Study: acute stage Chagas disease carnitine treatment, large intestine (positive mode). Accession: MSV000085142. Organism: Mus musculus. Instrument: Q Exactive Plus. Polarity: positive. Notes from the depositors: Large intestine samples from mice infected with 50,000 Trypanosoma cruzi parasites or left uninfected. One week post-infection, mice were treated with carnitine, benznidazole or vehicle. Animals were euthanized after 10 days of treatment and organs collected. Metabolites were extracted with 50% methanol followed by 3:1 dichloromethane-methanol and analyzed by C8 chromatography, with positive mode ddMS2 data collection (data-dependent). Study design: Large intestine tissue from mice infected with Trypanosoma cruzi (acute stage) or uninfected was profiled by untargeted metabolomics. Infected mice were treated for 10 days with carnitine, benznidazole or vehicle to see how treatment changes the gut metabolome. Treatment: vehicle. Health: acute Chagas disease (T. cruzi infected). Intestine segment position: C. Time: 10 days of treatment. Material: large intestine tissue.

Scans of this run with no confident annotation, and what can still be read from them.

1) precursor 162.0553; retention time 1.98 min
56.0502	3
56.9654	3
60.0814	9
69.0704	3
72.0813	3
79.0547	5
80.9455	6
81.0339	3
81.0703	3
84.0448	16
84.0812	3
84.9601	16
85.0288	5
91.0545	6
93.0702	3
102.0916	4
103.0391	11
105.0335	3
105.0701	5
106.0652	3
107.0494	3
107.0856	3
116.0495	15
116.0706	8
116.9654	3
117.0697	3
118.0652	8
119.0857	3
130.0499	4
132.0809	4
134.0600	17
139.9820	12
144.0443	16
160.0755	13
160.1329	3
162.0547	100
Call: Best ion formula, uncertain: C9H8NO2+. This scan alone may not settle the call.

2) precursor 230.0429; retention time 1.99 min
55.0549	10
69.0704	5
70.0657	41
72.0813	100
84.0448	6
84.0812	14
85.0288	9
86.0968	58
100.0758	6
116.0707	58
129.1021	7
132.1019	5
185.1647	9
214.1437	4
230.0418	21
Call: Ion formula C10H9NNaO4+; adduct and structure open. This ion alone may not settle the call. Much of the strong signal is not assigned to this ion.

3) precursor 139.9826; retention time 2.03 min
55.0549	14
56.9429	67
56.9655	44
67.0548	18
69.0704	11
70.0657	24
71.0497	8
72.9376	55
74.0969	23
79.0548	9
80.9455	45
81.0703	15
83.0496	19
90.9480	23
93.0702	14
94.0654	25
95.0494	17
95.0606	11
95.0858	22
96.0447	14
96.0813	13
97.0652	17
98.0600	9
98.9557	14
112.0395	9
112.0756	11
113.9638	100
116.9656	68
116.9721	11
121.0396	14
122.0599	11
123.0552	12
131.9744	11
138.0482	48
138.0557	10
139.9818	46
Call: Reads as inorganic or metal-containing ion. This scan alone may not settle the call.

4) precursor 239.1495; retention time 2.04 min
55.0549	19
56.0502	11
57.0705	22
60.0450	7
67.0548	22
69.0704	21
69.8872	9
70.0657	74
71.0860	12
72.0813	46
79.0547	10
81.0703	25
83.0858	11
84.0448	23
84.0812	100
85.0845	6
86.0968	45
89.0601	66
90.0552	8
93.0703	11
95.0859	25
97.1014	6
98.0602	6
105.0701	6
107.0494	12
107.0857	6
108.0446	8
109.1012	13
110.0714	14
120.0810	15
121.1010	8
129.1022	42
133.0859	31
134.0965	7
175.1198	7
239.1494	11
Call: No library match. No formula scored well. Low-mass fragments fit 134.0965 C9H12N+, 120.0810 C8H10N+, 110.0714 C5H8N3+, 108.0446 C6H6NO+, 98.0602 C5H8NO+, 90.0552 C3H8NO2+, 89.0601 C4H9O2+, 86.0968 C5H12N+, 84.0812 C5H10N+, 84.0448 C4H6NO+, 72.0813 C4H10N+, 71.0860 C5H11+, 70.0657 C4H8N+, 60.0450 C2H6NO+, 57.0705 C4H9+, 56.0502 C3H6N+. Possible markers: 89.0601 (polyethylene glycol unit), 86.0968 (leucine or isoleucine immonium), 84.0812 (lysine or pipecolate immonium).

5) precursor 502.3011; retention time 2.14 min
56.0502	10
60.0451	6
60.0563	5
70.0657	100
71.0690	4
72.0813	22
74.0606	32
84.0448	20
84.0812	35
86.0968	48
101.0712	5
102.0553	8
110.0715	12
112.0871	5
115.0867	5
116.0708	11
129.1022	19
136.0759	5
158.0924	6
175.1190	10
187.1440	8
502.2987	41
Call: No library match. No formula scored well. Low-mass fragments fit 158.0924 C6H12N3O2+, 116.0708 C5H10NO2+, 115.0867 C5H11N2O+, 112.0871 C5H10N3+, 110.0715 C5H8N3+, 102.0553 C4H8NO2+, 86.0968 C5H12N+, 84.0812 C5H10N+, 84.0448 C4H6NO+, 74.0606 C3H8NO+, 72.0813 C4H10N+, 70.0657 C4H8N+, 60.0451 C2H6NO+, 56.0502 C3H6N+. Possible markers: 86.0968 (leucine or isoleucine immonium), 84.0812 (lysine or pipecolate immonium), 84.0448 (glutamate or glutamine fragment).

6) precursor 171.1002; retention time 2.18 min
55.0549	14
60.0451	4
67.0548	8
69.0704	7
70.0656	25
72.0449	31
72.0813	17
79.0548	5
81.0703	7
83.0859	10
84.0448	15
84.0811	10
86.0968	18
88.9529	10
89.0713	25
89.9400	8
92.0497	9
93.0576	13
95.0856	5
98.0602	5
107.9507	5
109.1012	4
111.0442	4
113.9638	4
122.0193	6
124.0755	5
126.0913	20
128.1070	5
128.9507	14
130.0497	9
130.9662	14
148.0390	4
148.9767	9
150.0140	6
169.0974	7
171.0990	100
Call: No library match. No formula scored well. Low-mass fragments fit 109.1012 C8H13+, 98.0602 C5H8NO+, 95.0856 C7H11+, 92.0497 C6H6N+, 83.0859 C6H11+, 81.0703 C6H9+, 69.0704 C5H9+, 67.0548 C5H7+.

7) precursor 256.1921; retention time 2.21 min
55.0549	12 "C4H7+"
56.0502	7 "C3H6N+"
57.0706	8 "C4H9+"
58.0658	11 "C3H8N+"
60.0450	11 "C2H6NO+"
60.0815	6 "C3H10N+"
67.0548	10 "C5H7+"
69.0704	13 "C5H9+"
70.0657	59 "C4H8N+"
72.0813	28 "C4H10N+"
79.0547	7 "C6H7+"
81.0703	11 "C6H9+"
82.0655	4 "C5H8N+"
83.0608	7
83.0859	5 "C6H11+"
84.0449	8 "C4H6NO+"
84.0812	38 "C5H10N+"
85.0288	10 "C4H5O2+"
86.0968	34 "C5H12N+"
88.0761	6 "C4H10NO+"
93.0701	7 "C7H9+"
95.0859	8 "C7H11+"
96.0810	5 "C6H10N+"
104.1072	25 "C5H14NO+"
105.0700	5 "C8H9+"
107.0494	6 "C7H7O+"
107.0856	5 "C8H11+"
110.0715	15
116.0706	5 "C5H10NO2+"
120.0808	10 "C8H10N+"
125.0000	5
129.1023	13
159.1132	5
220.1694	10 "C14H22NO+"
238.1798	16 "C14H24NO2+"
256.1904	100 "C14H26NO3+ (precursor)"
Call: Best ion formula, uncertain: C14H26NO3+. This scan alone may not settle the call.

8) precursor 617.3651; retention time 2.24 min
56.0501	5 "C3H6N+"
60.0451	9 "C2H6NO+"
69.0704	6 "C5H9+"
70.0657	89 "C4H8N+"
71.0690	4
72.0813	23 "C4H10N+"
84.0448	12 "C4H6NO+"
84.0812	20 "C5H10N+"
86.0968	100 "C5H12N+"
87.1001	4
98.0603	4 "C5H8NO+"
102.0552	8 "C4H8NO2+"
110.0714	7 "C5H8N3+"
112.0871	12 "C5H10N3+"
115.0867	10 "C5H11N2O+"
129.1022	13 "C6H13N2O+"
211.1560	5 "C10H19N4O+"
225.1231	4 "C11H17N2O3+"
253.1654	9
617.3610	44 "C26H49N8O9+ (precursor)"
Call: Ion C26H49N8O9+, likely [M+H]+ of C26H48N8O9; structure open.
